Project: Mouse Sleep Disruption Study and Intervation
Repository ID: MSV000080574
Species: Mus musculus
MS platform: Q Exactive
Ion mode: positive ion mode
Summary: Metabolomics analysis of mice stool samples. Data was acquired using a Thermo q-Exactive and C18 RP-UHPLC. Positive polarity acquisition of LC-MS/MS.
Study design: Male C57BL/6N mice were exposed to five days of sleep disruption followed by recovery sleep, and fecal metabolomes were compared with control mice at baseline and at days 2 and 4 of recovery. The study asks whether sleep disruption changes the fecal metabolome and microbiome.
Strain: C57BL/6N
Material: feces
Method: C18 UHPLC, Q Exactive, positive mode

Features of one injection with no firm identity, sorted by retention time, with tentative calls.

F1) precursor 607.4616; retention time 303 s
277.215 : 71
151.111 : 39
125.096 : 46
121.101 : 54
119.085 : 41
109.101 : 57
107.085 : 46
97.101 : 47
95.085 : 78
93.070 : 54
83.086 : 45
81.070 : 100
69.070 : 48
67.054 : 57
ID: Fragments with one fitting formula: 119.085 C9H11+, 109.101 C8H13+, 107.085 C8H11+, 97.101 C7H13+, 95.085 C7H11+, 93.070 C7H9+, 83.086 C6H11+, 81.070 C6H9+, 69.070 C5H9+, 67.054 C5H7+. No formula scored well. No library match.

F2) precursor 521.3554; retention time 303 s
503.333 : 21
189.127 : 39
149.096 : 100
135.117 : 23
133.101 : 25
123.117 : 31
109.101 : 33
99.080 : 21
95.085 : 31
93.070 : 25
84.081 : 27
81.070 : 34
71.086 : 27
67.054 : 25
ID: Fragments with one fitting formula: 135.117 C10H15+, 133.101 C10H13+, 123.117 C9H15+, 109.101 C8H13+, 95.085 C7H11+, 93.070 C7H9+, 84.081 C5H10N+, 81.070 C6H9+, 71.086 C5H11+, 67.054 C5H7+. No formula scored well. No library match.

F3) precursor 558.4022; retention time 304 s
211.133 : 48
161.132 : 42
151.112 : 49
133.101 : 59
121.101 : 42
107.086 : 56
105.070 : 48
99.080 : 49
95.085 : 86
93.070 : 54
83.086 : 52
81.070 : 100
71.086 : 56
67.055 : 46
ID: Fragments with one fitting formula: 161.132 C12H17+, 133.101 C10H13+, 107.086 C8H11+, 105.070 C8H9+, 95.085 C7H11+, 93.070 C7H9+, 83.086 C6H11+, 81.070 C6H9+, 71.086 C5H11+, 67.055 C5H7+. Formula candidates: C30H56NO8+ (100% of fragment height). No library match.

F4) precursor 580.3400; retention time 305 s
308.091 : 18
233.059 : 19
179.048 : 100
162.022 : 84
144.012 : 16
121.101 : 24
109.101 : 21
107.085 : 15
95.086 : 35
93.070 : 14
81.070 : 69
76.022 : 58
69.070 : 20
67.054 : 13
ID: Ion C30H50N3O6S+, likely [M+H]+ of C30H49N3O6S; structure open. (p = 0.88).
Ranked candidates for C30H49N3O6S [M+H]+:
- CC(C)=CCCC(C)=CCCC(C)=CCCC(C)=CCSCC(NC(=O)CCC(N)C(=O)O)C(=O)NCC(=O)O (47%)
- CC(C)=CCCC(C)=CCCC(C)=CCCC(C)=CCNC(CCC(=O)NC(CS)C(=O)NCC(=O)O)C(=O)O (14%)
- none of these (39%)
Peaks:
- m/z 162.022 C5H8NO3S+
- m/z 144.012 C5H6NO2S+
- m/z 109.101 C8H13+
- m/z 107.085 C8H11+
- m/z 95.086 C7H11+
- m/z 93.070 C7H9+
- m/z 81.070 C6H9+
- m/z 76.022 C2H6NS+
- m/z 69.070 C5H9+
- m/z 67.054 C5H7+

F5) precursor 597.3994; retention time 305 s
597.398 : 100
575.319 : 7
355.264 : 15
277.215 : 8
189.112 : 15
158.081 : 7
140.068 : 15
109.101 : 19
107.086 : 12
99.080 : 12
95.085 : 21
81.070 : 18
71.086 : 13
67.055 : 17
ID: Fragments with one fitting formula: 109.101 C8H13+, 107.086 C8H11+, 95.085 C7H11+, 81.070 C6H9+, 71.086 C5H11+, 67.055 C5H7+. No formula scored well. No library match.

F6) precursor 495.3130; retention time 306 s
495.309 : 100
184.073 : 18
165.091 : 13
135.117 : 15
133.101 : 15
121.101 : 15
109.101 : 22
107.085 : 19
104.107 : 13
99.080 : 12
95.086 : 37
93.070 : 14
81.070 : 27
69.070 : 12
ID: Fragments with one fitting formula: 135.117 C10H15+, 133.101 C10H13+, 109.101 C8H13+, 107.085 C8H11+, 104.107 C5H14NO+, 95.086 C7H11+, 93.070 C7H9+, 81.070 C6H9+, 69.070 C5H9+. No formula scored well. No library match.

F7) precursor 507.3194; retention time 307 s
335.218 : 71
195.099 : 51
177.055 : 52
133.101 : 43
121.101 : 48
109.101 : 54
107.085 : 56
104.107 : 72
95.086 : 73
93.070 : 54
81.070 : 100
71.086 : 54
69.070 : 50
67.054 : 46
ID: Fragments with one fitting formula: 133.101 C10H13+, 109.101 C8H13+, 107.085 C8H11+, 104.107 C5H14NO+, 95.086 C7H11+, 93.070 C7H9+, 81.070 C6H9+, 71.086 C5H11+, 69.070 C5H9+, 67.054 C5H7+. No formula scored well. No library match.

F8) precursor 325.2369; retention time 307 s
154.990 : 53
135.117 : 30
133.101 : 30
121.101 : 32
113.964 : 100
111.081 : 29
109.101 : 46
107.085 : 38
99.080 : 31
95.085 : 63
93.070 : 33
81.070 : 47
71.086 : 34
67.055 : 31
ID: The ion is C19H33O4+. (p = 0.99).
Peaks:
- m/z 135.117 C10H15+
- m/z 133.101 C10H13+
- m/z 111.081 C7H11O+
- m/z 109.101 C8H13+
- m/z 107.085 C8H11+
- m/z 99.080 C6H11O+
- m/z 95.085 C7H11+
- m/z 93.070 C7H9+
- m/z 81.070 C6H9+
- m/z 71.086 C5H11+
- m/z 67.055 C5H7+

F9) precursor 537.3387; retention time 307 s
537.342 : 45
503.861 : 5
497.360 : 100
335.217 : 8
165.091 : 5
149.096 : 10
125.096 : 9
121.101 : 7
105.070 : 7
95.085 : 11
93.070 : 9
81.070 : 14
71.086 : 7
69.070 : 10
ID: Best ion formula, uncertain: C28H50NaO8+. This scan alone may not settle the call. Some main peaks are unassigned, so the spectrum may be mixed.

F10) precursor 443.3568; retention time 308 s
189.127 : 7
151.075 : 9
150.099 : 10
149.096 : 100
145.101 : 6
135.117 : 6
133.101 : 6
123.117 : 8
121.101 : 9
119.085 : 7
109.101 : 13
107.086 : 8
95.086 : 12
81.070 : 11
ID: Formula candidates: C23H47N4O4+ (96% of fragment height). If right, neutral C23H46N4O4, [M+H]+. Assuming C23H47N4O4+: peaks explained: 189.127 C13H17O+, 151.075 C9H11O2+, 149.096 C10H13O+, 145.101 C11H13+, 135.117 C10H15+, 133.101 C10H13+, 123.117 C9H15+, 119.085 C9H11+, 109.101 C8H13+, 107.086 C8H11+, 95.086 C7H11+, 81.070 C6H9+. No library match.

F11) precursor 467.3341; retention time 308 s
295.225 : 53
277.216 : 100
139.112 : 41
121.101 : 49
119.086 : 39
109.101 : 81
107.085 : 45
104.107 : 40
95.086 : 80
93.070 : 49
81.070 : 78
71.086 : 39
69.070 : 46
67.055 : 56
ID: Best ion formula, uncertain: C27H47O6+. (p = 0.60).
Peaks:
- m/z 295.225 C18H31O3+
- m/z 277.216 C18H29O2+
- m/z 139.112 C9H15O+
- m/z 119.086 C9H11+
- m/z 109.101 C8H13+
- m/z 107.085 C8H11+
- m/z 95.086 C7H11+
- m/z 93.070 C7H9+
- m/z 81.070 C6H9+
- m/z 71.086 C5H11+
- m/z 69.070 C5H9+
- m/z 67.055 C5H7+

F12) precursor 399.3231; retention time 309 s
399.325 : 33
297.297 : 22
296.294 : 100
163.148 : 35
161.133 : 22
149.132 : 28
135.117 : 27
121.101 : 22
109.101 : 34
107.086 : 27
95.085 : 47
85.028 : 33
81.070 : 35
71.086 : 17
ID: The ion is C27H43O2+. (p = 1.00).
Peaks:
- m/z 399.325 precursor
- m/z 163.148 C12H19+
- m/z 161.133 C12H17+
- m/z 149.132 C11H17+
- m/z 135.117 C10H15+
- m/z 109.101 C8H13+
- m/z 107.086 C8H11+
- m/z 95.085 C7H11+
- m/z 85.028 C4H5O2+
- m/z 81.070 C6H9+
- m/z 71.086 C5H11+

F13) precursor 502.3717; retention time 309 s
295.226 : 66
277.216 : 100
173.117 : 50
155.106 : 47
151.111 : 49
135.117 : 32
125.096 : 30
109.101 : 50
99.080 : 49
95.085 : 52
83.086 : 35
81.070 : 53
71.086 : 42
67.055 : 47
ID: Fragments with one fitting formula: 135.117 C10H15+, 109.101 C8H13+, 95.085 C7H11+, 83.086 C6H11+, 81.070 C6H9+, 71.086 C5H11+, 67.055 C5H7+. Formula candidates: C27H52NO7+ (92% of fragment height). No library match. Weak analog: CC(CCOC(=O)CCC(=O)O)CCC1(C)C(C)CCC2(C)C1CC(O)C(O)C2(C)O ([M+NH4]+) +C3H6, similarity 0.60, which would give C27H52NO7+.
